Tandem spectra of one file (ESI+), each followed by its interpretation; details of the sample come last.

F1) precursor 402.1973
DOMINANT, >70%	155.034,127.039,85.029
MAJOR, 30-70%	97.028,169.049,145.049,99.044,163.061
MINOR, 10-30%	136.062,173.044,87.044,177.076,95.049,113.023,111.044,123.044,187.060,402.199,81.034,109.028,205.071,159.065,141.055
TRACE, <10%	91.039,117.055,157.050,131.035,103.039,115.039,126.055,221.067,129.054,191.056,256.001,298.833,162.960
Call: Best ion formula, uncertain: C15H32NO11+. Retention time: 0.8 min.
Annotated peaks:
  m/z 402.199 C15H32NO11+ precursor
  m/z 205.071 C8H13O6+
  m/z 191.056 C7H11O6+
  m/z 187.060 C8H11O5+
  m/z 177.076 C7H13O5+
  m/z 173.044 C7H9O5+
  m/z 169.049 C8H9O4+
  m/z 163.061 C6H11O5+
  m/z 159.065 C7H11O4+
  m/z 157.050 C7H9O4+
  m/z 155.034 C7H7O4+
  m/z 145.049 C6H9O4+
  m/z 141.055 C7H9O3+
  m/z 131.035 C5H7O4+
  m/z 129.054 C6H9O3+
  m/z 127.039 C6H7O3+
  m/z 123.044 C7H7O2+
  m/z 117.055 C5H9O3+
  m/z 115.039 C5H7O3+
  m/z 113.023 C5H5O3+
  m/z 111.044 C6H7O2+
  m/z 109.028 C6H5O2+
  m/z 103.039 C4H7O3+
  m/z 99.044 C5H7O2+
  m/z 97.028 C5H5O2+
  m/z 95.049 C6H7O+
  m/z 91.039 C3H7O3+
  m/z 87.044 C4H7O2+
  m/z 85.029 C4H5O2+
  m/z 81.034 C5H5O+

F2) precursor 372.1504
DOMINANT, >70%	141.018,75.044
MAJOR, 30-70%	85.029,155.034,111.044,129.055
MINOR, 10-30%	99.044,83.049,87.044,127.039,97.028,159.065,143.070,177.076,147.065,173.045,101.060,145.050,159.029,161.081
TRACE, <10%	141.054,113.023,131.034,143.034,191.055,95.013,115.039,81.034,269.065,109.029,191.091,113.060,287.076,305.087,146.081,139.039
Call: Tentatively COC1OC(C(=O)O)C(OC2OC(C)C(O)C(O)C2O)C(O)C1O or a related isomer (C13H22O11, [M+NH4]+). Retention time: 1.0 min.
Annotated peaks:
  m/z 305.087 C12H17O9+ loss of CH9NO2
  m/z 287.076 C12H15O8+ loss of CH11NO3
  m/z 269.065 C12H13O7+
  m/z 191.091 C8H15O5+
  m/z 191.055 C7H11O6+
  m/z 177.076 C7H13O5+
  m/z 173.045 C7H9O5+
  m/z 161.081 C7H13O4+
  m/z 159.065 C7H11O4+
  m/z 159.029 C6H7O5+
  m/z 155.034 C7H7O4+
  m/z 147.065 C6H11O4+
  m/z 145.050 C6H9O4+
  m/z 143.070 C7H11O3+
  m/z 143.034 C6H7O4+
  m/z 141.054 C7H9O3+
  m/z 141.018 C6H5O4+
  m/z 139.039 C7H7O3+
  m/z 131.034 C5H7O4+
  m/z 129.055 C6H9O3+
  m/z 127.039 C6H7O3+
  m/z 115.039 C5H7O3+
  m/z 113.060 C6H9O2+
  m/z 113.023 C5H5O3+
  m/z 111.044 C6H7O2+
  m/z 109.029 C6H5O2+
  m/z 101.060 C5H9O2+
  m/z 99.044 C5H7O2+
  m/z 97.028 C5H5O2+
  m/z 95.013 C5H3O2+
  m/z 87.044 C4H7O2+
  m/z 85.029 C4H5O2+
  m/z 83.049 C5H7O+
  m/z 81.034 C5H5O+
  m/z 75.044 C3H7O2+

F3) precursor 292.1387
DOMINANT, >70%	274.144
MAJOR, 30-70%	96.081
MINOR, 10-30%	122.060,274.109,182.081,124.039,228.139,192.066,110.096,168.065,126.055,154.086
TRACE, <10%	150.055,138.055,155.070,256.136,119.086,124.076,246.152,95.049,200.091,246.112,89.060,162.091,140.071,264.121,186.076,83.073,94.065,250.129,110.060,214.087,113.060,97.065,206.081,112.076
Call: Best ion formula, uncertain: C12H22NO7+. Retention time: 2.2 min.

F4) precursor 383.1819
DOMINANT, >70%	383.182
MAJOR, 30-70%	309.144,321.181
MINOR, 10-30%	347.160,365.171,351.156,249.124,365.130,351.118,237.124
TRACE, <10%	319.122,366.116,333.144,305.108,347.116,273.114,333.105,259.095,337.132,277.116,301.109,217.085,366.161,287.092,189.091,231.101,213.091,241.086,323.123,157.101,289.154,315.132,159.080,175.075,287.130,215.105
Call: Losses from the precursor: H2O to 365.171, CH4O to 351.156, 2 H2O to 347.160, C6H10O4 to 237.124. Candidate ion formulas, none certain: C18H27N2O7+ (56% of fragment height). Top candidate: [M+H]+ of C18H26N2O7. Assuming C18H27N2O7+: main product ions: 365.171 C18H25N2O6+, 351.156 C17H23N2O6+, 347.160 C18H23N2O5+, 333.144 C17H21N2O5+, 323.123 C15H19N2O6+, 321.181 C17H25N2O4+, 309.144 C15H21N2O5+, 289.154 C16H21N2O3+, 287.092 C16H15O5+, 249.124 C13H17N2O3+, 241.086 C15H13O3+, 237.124 C12H17N2O3+, 231.101 C14H15O3+, 217.085 C13H13O3+, 189.091 C12H13O2+, 175.075 C11H11O2+, 159.080 C11H11O+, 157.101 C12H13+. Retention time: 3.7 min.

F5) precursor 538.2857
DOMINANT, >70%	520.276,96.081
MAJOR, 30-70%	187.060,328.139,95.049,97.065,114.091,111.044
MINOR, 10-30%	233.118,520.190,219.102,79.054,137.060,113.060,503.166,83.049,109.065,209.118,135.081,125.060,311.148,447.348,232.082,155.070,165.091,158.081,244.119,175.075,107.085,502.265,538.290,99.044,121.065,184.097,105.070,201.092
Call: Best ion formula, uncertain: C24H44NO12+. Retention time: 4.6 min.
Annotated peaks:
  m/z 538.290 C24H44NO12+ precursor
  m/z 520.276 C24H42NO11+ loss of H2O
  m/z 502.265 C24H40NO10+ loss of 2 H2O
  m/z 244.119 C11H18NO5+
  m/z 233.118 C14H17O3+
  m/z 232.082 C9H14NO6+
  m/z 219.102 C13H15O3+
  m/z 209.118 C12H17O3+
  m/z 201.092 C13H13O2+
  m/z 187.060 C8H11O5+
  m/z 184.097 C9H14NO3+
  m/z 175.075 C11H11O2+
  m/z 165.091 C10H13O2+
  m/z 158.081 C7H12NO3+
  m/z 155.070 C8H11O3+
  m/z 137.060 C8H9O2+
  m/z 135.081 C9H11O+
  m/z 125.060 C7H9O2+
  m/z 121.065 C8H9O+
  m/z 114.091 C6H12NO+
  m/z 113.060 C6H9O2+
  m/z 111.044 C6H7O2+
  m/z 109.065 C7H9O+
  m/z 107.085 C8H11+
  m/z 105.070 C8H9+
  m/z 99.044 C5H7O2+
  m/z 97.065 C6H9O+
  m/z 96.081 C6H10N+
  m/z 95.049 C6H7O+
  m/z 83.049 C5H7O+
  m/z 79.054 C6H7+

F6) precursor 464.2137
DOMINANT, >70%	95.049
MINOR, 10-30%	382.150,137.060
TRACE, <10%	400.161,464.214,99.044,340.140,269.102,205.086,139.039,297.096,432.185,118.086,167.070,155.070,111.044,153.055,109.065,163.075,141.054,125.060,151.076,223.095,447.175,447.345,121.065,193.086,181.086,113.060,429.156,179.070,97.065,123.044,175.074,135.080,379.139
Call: Candidate ion formulas, none certain: C20H34NO11+ (91% of fragment height). Assuming C20H34NO11+: peaks explained: 432.185 C19H30NO10+, 400.161 C18H26NO9+, 382.150 C18H24NO8+, 379.139 C19H23O8+, 269.102 C13H17O6+, 205.086 C12H13O3+, 193.086 C11H13O3+, 181.086 C10H13O3+, 179.070 C10H11O3+, 167.070 C9H11O3+, 163.075 C10H11O2+, 155.070 C8H11O3+, 153.055 C8H9O3+, 151.076 C9H11O2+, 141.054 C7H9O3+, 139.039 C7H7O3+, 137.060 C8H9O2+, 135.080 C9H11O+, 125.060 C7H9O2+, 123.044 C7H7O2+, 121.065 C8H9O+, 113.060 C6H9O2+, 111.044 C6H7O2+, 109.065 C7H9O+, 99.044 C5H7O2+, 97.065 C6H9O+, 95.049 C6H7O+. Retention time: 5.0 min.

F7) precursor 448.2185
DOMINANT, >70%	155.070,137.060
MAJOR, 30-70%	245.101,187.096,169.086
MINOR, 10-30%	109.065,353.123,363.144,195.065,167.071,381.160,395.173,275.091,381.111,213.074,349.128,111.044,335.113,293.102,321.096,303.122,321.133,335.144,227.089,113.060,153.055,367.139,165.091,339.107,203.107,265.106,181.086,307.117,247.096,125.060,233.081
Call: Best ion formula, uncertain: C20H34NO10+. Retention time: 5.8 min.
Annotated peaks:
  m/z 367.139 C18H23O8+ loss of C2H11NO2
  m/z 363.144 C19H23O7+ loss of CH11NO3
  m/z 353.123 C17H21O8+ loss of C3H13NO2
  m/z 349.128 C18H21O7+ loss of C2H13NO3
  m/z 335.113 C17H19O7+
  m/z 321.133 C17H21O6+
  m/z 303.122 C17H19O5+
  m/z 233.081 C13H13O4+
  m/z 203.107 C13H15O2+
  m/z 195.065 C10H11O4+
  m/z 187.096 C9H15O4+
  m/z 181.086 C10H13O3+
  m/z 169.086 C9H13O3+
  m/z 167.071 C9H11O3+
  m/z 165.091 C10H13O2+
  m/z 155.070 C8H11O3+
  m/z 153.055 C8H9O3+
  m/z 137.060 C8H9O2+
  m/z 125.060 C7H9O2+
  m/z 113.060 C6H9O2+
  m/z 111.044 C6H7O2+
  m/z 109.065 C7H9O+

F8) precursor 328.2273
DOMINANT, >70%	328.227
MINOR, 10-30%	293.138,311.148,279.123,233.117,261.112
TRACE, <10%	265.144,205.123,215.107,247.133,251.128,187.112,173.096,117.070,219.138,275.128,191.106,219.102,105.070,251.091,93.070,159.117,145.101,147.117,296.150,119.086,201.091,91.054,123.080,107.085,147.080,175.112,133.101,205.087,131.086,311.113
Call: By mass alone: 159.117 C12H15+, 147.117 C11H15+, 145.101 C11H13+, 133.101 C10H13+, 131.086 C10H11+, 123.080 C8H11O+, 119.086 C9H11+, 117.070 C9H9+, 107.085 C8H11+, 105.070 C8H9+, 93.070 C7H9+, 91.054 C7H7+. Retention time: 6.4 min.

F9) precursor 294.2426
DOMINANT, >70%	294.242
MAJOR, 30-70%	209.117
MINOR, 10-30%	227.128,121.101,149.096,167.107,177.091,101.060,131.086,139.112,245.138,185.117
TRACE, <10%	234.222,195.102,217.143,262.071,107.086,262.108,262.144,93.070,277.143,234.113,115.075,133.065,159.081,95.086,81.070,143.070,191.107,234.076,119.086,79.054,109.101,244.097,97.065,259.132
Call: Best ion formula, uncertain: C18H32NO2+. Retention time: 6.5 min.

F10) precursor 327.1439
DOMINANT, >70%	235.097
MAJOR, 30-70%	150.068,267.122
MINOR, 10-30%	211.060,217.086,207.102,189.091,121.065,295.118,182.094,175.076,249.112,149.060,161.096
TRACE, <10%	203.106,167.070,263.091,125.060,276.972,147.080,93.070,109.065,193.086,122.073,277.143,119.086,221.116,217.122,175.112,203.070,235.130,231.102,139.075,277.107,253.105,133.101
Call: Ion C16H23O7+, likely [M+H]+ of C16H22O7; structure open. Retention time: 7.6 min.
Annotated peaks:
  m/z 295.118 C15H19O6+ loss of CH4O
  m/z 277.107 C15H17O5+ loss of CH6O2
  m/z 267.122 C14H19O5+ loss of C2H4O2
  m/z 263.091 C14H15O5+ loss of C2H8O2
  m/z 249.112 C14H17O4+ loss of C2H6O3
  m/z 235.097 C13H15O4+ loss of C3H8O3
  m/z 231.102 C14H15O3+ loss of C2H8O4
  m/z 217.122 C14H17O2+
  m/z 217.086 C13H13O3+
  m/z 211.060 C10H11O5+
  m/z 207.102 C12H15O3+
  m/z 203.106 C13H15O2+
  m/z 193.086 C11H13O3+
  m/z 189.091 C12H13O2+
  m/z 182.094 C10H14O3+•
  m/z 175.112 C12H15O+
  m/z 175.076 C11H11O2+
  m/z 167.070 C9H11O3+
  m/z 161.096 C11H13O+
  m/z 150.068 C9H10O2+•
  m/z 149.060 C9H9O2+
  m/z 147.080 C10H11O+
  m/z 139.075 C8H11O2+
  m/z 133.101 C10H13+
  m/z 125.060 C7H9O2+
  m/z 121.065 C8H9O+
  m/z 119.086 C9H11+
  m/z 109.065 C7H9O+
  m/z 93.070 C7H9+

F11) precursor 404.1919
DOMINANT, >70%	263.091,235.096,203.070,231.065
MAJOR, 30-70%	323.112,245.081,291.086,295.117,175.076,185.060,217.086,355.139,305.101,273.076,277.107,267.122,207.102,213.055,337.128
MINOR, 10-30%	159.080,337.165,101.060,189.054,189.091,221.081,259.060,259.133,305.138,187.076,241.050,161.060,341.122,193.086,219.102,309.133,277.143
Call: Reads as calcium adduct ion (CaC12H34N3O9+). Retention time: 7.7 min.

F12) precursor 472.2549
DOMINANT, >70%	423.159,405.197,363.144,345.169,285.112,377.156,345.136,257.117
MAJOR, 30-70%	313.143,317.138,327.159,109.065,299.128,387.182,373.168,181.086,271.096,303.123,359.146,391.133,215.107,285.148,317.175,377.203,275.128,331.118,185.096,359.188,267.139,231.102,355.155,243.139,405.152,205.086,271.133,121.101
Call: Best ion formula, uncertain: C23H38NO9+. This ion alone may not settle the call. Retention time: 8.3 min.

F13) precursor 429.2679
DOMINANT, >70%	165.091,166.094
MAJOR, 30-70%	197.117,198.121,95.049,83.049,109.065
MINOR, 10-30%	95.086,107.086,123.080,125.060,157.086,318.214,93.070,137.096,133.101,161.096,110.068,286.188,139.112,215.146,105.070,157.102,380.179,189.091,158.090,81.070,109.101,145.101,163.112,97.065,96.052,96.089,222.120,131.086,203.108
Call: By mass alone: 163.112 C11H15O+, 157.102 C12H13+, 157.086 C8H13O3+, 145.101 C11H13+, 139.112 C9H15O+, 137.096 C9H13O+, 133.101 C10H13+, 131.086 C10H11+, 125.060 C7H9O2+, 123.080 C8H11O+, 109.101 C8H13+, 109.065 C7H9O+, 107.086 C8H11+, 105.070 C8H9+, 97.065 C6H9O+, 95.086 C7H11+, 95.049 C6H7O+, 93.070 C7H9+, 83.049 C5H7O+, 81.070 C6H9+. Retention time: 8.5 min.

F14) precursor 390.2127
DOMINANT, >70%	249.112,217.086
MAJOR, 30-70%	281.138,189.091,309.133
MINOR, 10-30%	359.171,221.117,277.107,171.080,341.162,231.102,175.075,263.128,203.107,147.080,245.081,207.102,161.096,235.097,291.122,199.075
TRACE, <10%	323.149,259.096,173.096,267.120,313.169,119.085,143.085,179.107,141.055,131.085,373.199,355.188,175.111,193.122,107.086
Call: Best ion formula, uncertain: C18H32NO8+. Retention time: 8.7 min.
Annotated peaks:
  m/z 359.171 C17H27O8+ loss of CH5N
  m/z 323.149 C17H23O6+ loss of CH9NO2
  m/z 309.133 C16H21O6+ loss of C2H11NO2
  m/z 291.122 C16H19O5+ loss of C2H13NO3
  m/z 281.138 C15H21O5+
  m/z 277.107 C15H17O5+
  m/z 263.128 C15H19O4+
  m/z 259.096 C15H15O4+
  m/z 207.102 C12H15O3+
  m/z 203.107 C13H15O2+
  m/z 199.075 C13H11O2+
  m/z 193.122 C12H17O2+
  m/z 189.091 C12H13O2+
  m/z 179.107 C11H15O2+
  m/z 175.111 C12H15O+
  m/z 175.075 C11H11O2+
  m/z 173.096 C12H13O+
  m/z 171.080 C12H11O+
  m/z 161.096 C11H13O+
  m/z 147.080 C10H11O+
  m/z 143.085 C11H11+
  m/z 141.055 C7H9O3+
  m/z 131.085 C10H11+
  m/z 119.085 C9H11+
  m/z 107.086 C8H11+

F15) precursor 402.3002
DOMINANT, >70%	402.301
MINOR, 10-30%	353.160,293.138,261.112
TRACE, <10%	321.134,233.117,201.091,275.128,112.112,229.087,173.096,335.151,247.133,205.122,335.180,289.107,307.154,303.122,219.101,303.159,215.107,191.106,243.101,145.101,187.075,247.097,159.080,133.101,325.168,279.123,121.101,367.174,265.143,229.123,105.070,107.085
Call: Best ion formula, uncertain: C25H40NO3+. Retention time: 8.9 min.

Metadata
Source given for the study: environmental samples
Instrument: Q Exactive
Preparation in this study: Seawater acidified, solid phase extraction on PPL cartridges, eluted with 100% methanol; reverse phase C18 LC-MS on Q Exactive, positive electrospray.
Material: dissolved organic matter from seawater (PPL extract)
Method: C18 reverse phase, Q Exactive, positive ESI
Extract: solid phase extraction (PPL), methanol
Data set: Lab ETNP 2017 and 2018
